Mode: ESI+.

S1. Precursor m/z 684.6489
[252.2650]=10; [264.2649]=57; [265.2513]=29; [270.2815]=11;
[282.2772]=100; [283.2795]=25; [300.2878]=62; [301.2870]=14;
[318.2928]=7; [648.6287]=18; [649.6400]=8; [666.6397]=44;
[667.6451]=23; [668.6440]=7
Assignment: The ion is C42H86NO5+. This scan alone may not settle the call. Elutes at 9.3 min.

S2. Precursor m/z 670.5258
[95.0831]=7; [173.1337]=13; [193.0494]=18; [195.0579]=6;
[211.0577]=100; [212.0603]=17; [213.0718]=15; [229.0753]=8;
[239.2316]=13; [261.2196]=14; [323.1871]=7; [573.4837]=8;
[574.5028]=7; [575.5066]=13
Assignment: Tentative composition C38H72NO8+. This scan alone may not settle the call. Some main peaks are unassigned, so the spectrum may be mixed. Elutes at 9.4 min.

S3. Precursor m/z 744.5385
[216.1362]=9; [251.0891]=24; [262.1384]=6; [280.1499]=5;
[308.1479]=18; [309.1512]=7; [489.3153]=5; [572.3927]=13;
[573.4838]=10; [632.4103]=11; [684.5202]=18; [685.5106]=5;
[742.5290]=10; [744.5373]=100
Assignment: Neutral losses: C2H4O2 to 684.5202. Elutes at 9.4 min.

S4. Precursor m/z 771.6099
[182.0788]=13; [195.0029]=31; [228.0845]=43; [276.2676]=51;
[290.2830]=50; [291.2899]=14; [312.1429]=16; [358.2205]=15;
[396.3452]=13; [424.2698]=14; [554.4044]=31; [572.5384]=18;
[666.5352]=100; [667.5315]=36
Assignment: Not annotated. Elutes at 9.5 min.

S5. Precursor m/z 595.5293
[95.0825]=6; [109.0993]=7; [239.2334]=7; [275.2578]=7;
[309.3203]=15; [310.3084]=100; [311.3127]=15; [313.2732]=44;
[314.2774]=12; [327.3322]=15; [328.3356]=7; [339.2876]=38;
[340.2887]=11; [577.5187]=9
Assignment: The ion is C37H71O5+. Some main peaks are unassigned, so the spectrum may be mixed. Elutes at 9.6 min.

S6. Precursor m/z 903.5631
[533.2524]=19; [547.2281]=24 "C30H33N3O7+•"; [548.2391]=18 "C30H34N3O7+"; [592.2664]=14 "C37H38NO6+";
[593.2776]=50 "C35H37N4O5+"; [594.2772]=13; [607.2557]=24 "C35H35N4O6+"; [608.2546]=11;
[609.2635]=26; [885.5541]=57 "C55H73N4O6+ loss of H2O"; [886.5529]=25; [887.5604]=13;
[901.5475]=18; [903.5599]=100 "C55H75N4O7+ (precursor)"
Assignment: Likely formula C55H74N4O7 ([M+H]+, ion C55H75N4O7+). Likely class: Tetrapyrroles and derivatives. (p = 0.78). Elutes at 9.6 min.

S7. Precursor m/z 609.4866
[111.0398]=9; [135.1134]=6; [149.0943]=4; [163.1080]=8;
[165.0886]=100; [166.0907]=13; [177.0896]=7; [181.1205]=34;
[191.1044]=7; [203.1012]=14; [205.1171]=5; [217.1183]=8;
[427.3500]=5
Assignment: Tentative composition C40H65O4+. This scan alone may not settle the call. Some main peaks are unassigned, so the spectrum may be mixed. Elutes at 9.6 min.

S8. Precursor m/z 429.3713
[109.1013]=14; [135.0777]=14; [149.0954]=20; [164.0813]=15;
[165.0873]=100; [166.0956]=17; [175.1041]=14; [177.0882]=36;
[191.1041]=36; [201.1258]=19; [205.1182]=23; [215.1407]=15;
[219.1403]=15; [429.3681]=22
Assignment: The ion is C29H49O2+. Some main peaks are unassigned, so the spectrum may be mixed. Elutes at 9.6 min.

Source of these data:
Source: Atta texana
MS platform: maXis
Run details: setting: fungus garden layer A; extract: dichloromethane-methanol (2:1); material: fungus garden; method: C18 reversed phase LC, maXis Q-TOF, ESI positive
Title: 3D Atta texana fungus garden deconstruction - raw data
Keywords: Atta texana, Fungus-growing Atta texana
Repository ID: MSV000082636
